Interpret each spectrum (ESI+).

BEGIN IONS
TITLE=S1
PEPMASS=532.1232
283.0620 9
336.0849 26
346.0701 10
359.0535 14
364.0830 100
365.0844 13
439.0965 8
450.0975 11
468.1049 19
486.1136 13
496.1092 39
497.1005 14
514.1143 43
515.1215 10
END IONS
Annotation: Tentative composition C28H22NO10+. It comes off at 233 s.
Assigned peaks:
514.1143 C28H20NO9+ (loss of H2O)
450.0975 C27H16NO6+ (loss of CH6O4)
364.0830 C20H14NO6+
359.0535 C21H11O6+
346.0701 C20H12NO5+
336.0849 C19H14NO5+
Possible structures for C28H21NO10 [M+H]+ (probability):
CC1C(=O)C(O)C2c3c(O)cccc3C3Nc4c(cc(O)c5c4C(=O)c4c(O)ccc(O)c4C5=O)C2(O)C13O (12%)
something else (88%)

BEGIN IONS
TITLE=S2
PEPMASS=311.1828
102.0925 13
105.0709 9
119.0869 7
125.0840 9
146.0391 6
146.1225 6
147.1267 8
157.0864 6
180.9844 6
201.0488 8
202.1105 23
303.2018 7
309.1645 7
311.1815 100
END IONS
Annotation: Fragments with one fitting formula: 157.0864 C8H13O3+, 105.0709 C8H9+. It comes off at 245 s.

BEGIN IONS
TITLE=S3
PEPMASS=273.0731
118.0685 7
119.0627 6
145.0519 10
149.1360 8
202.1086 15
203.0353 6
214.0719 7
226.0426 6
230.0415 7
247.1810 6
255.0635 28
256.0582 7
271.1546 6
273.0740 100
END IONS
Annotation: The ion is C13H14NaO5+. This ion alone may not settle the call. It comes off at 263 s.

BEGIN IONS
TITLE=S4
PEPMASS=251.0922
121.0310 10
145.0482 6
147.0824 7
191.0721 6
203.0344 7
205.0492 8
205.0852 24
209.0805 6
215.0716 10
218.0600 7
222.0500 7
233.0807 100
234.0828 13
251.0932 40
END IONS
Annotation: Mass differences fit H2O to 233.0807. Ranked ion formulas (unconfirmed): C13H15O5+ (50% of fragment height). If right, neutral C13H14O5, [M+H]+. If C13H15O5+: assigned ions: 233.0807 C13H13O4+, 215.0716 C13H11O3+, 209.0805 C11H13O4+, 205.0852 C12H13O3+, 205.0492 C11H9O4+, 203.0344 C11H7O4+. It comes off at 278 s.

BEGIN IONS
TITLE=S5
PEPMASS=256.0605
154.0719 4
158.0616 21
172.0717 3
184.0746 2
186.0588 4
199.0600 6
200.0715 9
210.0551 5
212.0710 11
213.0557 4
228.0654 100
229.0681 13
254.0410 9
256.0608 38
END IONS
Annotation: Mass differences fit CO to 228.0654, CO2 to 212.0710. It comes off at 296 s.

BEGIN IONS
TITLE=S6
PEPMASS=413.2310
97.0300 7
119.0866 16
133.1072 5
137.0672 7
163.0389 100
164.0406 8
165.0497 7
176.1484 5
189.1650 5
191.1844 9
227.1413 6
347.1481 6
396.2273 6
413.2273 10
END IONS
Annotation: Likely formula C25H32O5 ([M+H]+, ion C25H33O5+). It comes off at 344 s.
Assigned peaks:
413.2273 precursor
189.1650 C14H21+
163.0389 C9H7O3+
119.0866 C9H11+

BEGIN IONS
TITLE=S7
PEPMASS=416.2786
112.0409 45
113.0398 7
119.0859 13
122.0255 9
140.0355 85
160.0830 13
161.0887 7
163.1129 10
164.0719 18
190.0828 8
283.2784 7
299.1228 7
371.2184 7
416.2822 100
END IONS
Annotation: Fragments with one fitting formula: 163.1129 C11H15O+, 119.0859 C9H11+. It comes off at 393 s.

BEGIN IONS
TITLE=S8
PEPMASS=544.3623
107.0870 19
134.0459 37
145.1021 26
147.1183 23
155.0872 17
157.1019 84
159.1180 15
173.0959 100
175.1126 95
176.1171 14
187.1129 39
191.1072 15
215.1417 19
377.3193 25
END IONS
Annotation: Tentative composition C32H50NO6+. It comes off at 398 s.
Assigned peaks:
377.3193 C28H41+
215.1417 C15H19O+
191.1072 C12H15O2+
187.1129 C13H15O+
175.1126 C12H15O+
173.0959 C12H13O+
157.1019 C12H13+
145.1021 C11H13+

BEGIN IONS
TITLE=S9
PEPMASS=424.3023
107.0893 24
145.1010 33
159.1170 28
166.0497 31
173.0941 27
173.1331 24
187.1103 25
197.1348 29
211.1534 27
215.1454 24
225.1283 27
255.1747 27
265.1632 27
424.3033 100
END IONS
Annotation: The ion is C22H43NNaO5+. This ion alone may not settle the call. It comes off at 398 s.

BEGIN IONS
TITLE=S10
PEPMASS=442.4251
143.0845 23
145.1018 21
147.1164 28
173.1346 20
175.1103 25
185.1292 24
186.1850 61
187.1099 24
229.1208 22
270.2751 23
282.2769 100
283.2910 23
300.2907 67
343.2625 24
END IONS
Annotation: Tentative composition C27H56NO3+. It comes off at 458 s.

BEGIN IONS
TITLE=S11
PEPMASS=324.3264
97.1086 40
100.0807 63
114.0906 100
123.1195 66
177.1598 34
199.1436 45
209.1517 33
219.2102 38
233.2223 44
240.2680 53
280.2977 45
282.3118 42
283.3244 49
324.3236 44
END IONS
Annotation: Tentative composition C21H42NO+. Much of the strong signal is not assigned to this ion. It comes off at 490 s.

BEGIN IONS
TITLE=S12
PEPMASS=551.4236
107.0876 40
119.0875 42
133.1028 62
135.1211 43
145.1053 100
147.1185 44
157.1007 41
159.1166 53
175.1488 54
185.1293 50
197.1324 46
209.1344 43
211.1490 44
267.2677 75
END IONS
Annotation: The ion is C40H55O+. It comes off at 500 s.

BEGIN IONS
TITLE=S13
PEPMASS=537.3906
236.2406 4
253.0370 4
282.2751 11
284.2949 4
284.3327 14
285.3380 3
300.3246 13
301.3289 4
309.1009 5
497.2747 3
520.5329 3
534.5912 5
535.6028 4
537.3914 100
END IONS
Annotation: No confident match or formula. It comes off at 538 s.

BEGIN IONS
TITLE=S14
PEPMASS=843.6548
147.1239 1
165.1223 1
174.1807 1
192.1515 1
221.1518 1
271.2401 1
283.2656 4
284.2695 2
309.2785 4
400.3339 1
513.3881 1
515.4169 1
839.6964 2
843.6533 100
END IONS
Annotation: Fragments with one fitting formula: 165.1223 C6H17N2O3+, 147.1239 C5H15N4O+. It comes off at 603 s.

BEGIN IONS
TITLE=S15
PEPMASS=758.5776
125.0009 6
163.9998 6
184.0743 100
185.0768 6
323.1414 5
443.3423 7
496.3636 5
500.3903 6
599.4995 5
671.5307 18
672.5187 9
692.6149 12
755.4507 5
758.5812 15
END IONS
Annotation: Tentative composition C41H81N3O7P+. It comes off at 715 s.
Assigned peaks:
758.5812 precursor
443.3423 C24H48N2O3P+
184.0743 C5H15NO4P+
125.0009 C2H6O4P+

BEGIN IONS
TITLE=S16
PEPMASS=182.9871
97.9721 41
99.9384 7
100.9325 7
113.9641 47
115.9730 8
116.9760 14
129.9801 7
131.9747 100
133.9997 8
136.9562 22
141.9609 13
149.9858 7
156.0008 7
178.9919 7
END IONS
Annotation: Likely inorganic or metal-containing ion. It comes off at 776 s.

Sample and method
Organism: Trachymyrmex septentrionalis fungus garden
Instrument: maXis
Study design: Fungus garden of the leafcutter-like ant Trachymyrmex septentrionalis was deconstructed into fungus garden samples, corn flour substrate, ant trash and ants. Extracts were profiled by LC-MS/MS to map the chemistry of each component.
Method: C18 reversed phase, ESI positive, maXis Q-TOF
Extract: dichloromethane:methanol 2:1
Material: ant trash material
Project: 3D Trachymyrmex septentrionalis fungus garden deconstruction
